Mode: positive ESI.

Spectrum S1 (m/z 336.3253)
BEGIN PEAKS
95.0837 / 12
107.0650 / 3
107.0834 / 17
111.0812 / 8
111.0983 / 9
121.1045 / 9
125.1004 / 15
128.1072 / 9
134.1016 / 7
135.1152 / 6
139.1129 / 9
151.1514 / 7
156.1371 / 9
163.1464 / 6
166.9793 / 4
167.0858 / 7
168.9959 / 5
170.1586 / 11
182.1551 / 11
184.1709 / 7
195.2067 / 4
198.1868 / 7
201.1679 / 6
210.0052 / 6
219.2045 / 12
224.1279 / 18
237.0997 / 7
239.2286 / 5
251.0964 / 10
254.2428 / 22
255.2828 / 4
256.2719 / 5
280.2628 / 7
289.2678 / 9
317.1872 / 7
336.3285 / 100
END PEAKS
Ion formula probably C22H42NO+. A better scan would help confirm this. tR 7.9 min.

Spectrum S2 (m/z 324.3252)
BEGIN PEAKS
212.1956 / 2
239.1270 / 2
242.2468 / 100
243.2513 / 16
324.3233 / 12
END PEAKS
Ion C21H42NO+, likely [M+H]+ of C21H41NO; structure open. A better scan would help confirm this. tR 8.0 min.
Peaks:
324.3233 precursor
242.2468 C15H32NO+ (C6H10 lost)

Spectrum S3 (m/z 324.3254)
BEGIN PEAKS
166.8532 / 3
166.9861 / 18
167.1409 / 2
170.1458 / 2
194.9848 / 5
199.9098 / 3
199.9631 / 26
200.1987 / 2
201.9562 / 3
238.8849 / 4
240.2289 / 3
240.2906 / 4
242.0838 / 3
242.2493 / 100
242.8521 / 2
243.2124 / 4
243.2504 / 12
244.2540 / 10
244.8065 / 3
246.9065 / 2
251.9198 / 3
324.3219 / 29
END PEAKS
Ion C21H42NO+, likely [M+H]+ of C21H41NO; structure open. tR 8.0 min.
Peaks:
324.3219 precursor
242.2493 C15H32NO+ (C6H10 lost)
Candidates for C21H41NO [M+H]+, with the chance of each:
CCCCCCCCCCCCCCC(=O)NC1CCCCC1 (in silico) (15%)
not listed (85%)

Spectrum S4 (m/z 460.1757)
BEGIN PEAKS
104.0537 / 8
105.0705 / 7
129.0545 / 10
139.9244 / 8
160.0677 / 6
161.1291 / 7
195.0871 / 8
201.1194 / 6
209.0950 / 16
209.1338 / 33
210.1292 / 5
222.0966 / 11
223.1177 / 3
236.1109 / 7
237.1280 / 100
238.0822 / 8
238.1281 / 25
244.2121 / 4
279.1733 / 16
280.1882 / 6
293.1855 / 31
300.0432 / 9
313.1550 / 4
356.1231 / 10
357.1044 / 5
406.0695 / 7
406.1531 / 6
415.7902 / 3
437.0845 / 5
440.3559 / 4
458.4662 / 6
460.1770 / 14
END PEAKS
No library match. Candidate ion formulas, none certain: C19H30N3O8S+, score 0.09. Small ions: 105.0705 C8H9+. tR 8.0 min.

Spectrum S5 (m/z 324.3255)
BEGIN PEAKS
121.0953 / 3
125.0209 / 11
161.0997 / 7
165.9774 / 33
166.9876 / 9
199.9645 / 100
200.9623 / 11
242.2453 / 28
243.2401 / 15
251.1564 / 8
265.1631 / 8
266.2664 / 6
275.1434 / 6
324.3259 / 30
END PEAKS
Ion C21H42NO+, likely [M+H]+ of C21H41NO; structure open. Some main peaks are unassigned, so the spectrum may be mixed. tR 8.0 min.

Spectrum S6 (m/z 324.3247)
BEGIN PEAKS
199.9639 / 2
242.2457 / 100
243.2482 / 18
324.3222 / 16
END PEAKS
Ion C21H42NO+, likely [M+H]+ of C21H41NO; structure open. tR 8.1 min.
Peaks:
324.3222 precursor
242.2457 C15H32NO+ (C6H10 lost)
Candidates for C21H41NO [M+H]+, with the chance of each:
CCCCCCCCCCCCCCC(=O)NC1CCCCC1 (in silico) (14%)
not listed (86%)

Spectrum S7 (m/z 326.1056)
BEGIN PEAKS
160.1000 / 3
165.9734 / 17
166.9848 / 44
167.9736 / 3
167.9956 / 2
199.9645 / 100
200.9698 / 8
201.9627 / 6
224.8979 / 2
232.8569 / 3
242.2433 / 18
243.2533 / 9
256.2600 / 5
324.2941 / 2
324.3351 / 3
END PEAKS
Ion formula probably C16H24NS3+. tR 8.1 min.
Peaks:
199.9645 C7H6NS3+

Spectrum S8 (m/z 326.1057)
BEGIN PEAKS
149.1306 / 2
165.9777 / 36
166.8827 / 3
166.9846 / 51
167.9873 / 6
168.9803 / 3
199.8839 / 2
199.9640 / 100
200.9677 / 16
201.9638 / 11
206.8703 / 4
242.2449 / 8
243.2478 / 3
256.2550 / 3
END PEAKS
Ion formula probably C16H24NS3+. tR 8.1 min.
Peaks:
199.9640 C7H6NS3+
165.9777 C7H4NS2+

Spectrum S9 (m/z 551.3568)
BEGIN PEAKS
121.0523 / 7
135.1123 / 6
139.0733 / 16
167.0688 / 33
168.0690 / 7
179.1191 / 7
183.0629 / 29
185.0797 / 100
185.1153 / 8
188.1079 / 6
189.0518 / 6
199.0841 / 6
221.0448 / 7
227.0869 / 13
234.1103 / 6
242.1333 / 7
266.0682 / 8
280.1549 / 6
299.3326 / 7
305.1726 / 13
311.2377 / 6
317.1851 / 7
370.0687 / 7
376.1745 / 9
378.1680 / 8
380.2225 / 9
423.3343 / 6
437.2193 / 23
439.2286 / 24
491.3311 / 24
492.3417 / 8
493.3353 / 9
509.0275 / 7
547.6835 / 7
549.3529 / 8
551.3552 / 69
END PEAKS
Ion C29H52NaO8+, likely [M+Na]+ of C29H52O8; structure open. A better scan would help confirm this. tR 8.2 min.
Peaks:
551.3552 precursor
491.3311 C27H48NaO6+ (C2H4O2 lost)
439.2286 C21H36NaO8+
423.3343 C22H47O7+
305.1726 C16H26NaO4+
299.3326 C20H43O+
221.0448 C11H9O5+
189.0518 C9H10NaO3+
185.0797 C9H13O4+
183.0629 C7H12NaO4+
139.0733 C6H12NaO2+

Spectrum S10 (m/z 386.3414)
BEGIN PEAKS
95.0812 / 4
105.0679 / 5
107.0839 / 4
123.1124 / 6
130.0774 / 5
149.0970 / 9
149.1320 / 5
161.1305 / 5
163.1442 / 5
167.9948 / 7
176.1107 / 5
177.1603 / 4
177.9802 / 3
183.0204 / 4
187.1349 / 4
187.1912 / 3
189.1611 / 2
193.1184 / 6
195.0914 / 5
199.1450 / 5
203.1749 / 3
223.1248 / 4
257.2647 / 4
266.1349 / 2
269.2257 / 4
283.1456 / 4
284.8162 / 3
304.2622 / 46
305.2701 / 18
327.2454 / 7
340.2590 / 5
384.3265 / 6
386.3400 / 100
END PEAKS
Ion formula probably C26H44NO+. tR 8.2 min.
Peaks:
386.3400 precursor
304.2622 C20H34NO+ (C6H10 lost)
269.2257 C20H29+
149.1320 C11H17+
149.0970 C10H13O+
Candidates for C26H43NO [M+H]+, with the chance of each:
C=C1CCC2C(CC)(CCC3C(C)(C(=O)NC4CCCCC4)CCCC23C)C1 (20%)
C=CC1(C)CCC2C(CCC3C(C)(C(=O)NC4CCCCC4)CCCC23C)C1 (10%)
CC(C)CCCC(C)C1CCC2C3CC=C4NC(=O)CCC4(C)C3CCC12C (4%)
not listed (66%)

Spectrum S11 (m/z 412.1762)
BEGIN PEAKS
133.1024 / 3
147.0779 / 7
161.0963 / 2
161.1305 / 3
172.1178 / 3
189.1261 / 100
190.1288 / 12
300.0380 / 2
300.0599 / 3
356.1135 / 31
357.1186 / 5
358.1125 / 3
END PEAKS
Reads as metal adduct ion. tR 8.2 min.

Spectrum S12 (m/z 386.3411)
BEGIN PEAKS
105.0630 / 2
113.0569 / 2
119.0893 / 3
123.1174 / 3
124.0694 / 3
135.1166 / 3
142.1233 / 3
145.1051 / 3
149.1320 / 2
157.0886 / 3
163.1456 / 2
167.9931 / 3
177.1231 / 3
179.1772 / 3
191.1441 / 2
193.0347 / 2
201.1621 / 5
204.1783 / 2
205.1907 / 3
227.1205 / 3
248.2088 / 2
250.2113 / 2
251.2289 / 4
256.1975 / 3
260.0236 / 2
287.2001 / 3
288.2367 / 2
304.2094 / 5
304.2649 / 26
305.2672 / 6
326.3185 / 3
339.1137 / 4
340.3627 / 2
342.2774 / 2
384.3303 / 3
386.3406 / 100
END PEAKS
Ion formula probably C26H44NO+. tR 8.3 min.

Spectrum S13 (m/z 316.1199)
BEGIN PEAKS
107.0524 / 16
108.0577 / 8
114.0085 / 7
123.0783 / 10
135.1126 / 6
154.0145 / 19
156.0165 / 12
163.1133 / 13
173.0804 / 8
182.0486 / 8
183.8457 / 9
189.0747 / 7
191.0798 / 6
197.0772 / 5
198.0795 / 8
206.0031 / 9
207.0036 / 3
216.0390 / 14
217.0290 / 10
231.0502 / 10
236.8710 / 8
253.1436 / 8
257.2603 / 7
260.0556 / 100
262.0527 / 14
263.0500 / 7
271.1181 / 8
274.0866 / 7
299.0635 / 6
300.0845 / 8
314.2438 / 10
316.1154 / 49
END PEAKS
Ion formula C17H19ClN3O+; adduct and structure open. Some main peaks are unassigned, so the spectrum may be mixed. tR 8.3 min.

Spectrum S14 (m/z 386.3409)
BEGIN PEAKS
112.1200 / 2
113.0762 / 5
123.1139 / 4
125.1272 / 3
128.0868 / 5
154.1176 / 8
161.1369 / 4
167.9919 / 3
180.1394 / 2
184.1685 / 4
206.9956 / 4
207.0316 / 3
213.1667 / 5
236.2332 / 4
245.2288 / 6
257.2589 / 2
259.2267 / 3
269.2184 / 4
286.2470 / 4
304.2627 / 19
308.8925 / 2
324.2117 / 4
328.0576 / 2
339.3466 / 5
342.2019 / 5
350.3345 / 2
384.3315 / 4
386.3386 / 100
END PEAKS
Ion formula C26H44NO+; adduct and structure open. A better scan would help confirm this. tR 8.3 min.

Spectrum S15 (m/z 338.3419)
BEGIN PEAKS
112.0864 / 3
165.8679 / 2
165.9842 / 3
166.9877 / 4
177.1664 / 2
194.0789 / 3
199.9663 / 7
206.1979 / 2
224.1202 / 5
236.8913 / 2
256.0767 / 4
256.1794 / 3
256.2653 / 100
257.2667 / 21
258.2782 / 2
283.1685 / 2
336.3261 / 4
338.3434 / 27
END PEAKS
Ion formula C22H44NO+; adduct and structure open. A better scan would help confirm this. tR 8.3 min.

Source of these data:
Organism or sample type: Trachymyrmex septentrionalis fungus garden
MS platform: maXis
Method: C18 UHPLC, maXis Q-TOF ESI
Extract: DCM:MeOH 2:1
Material: fungus garden
Study: 20180213 NSF FGA metadata MassIVE
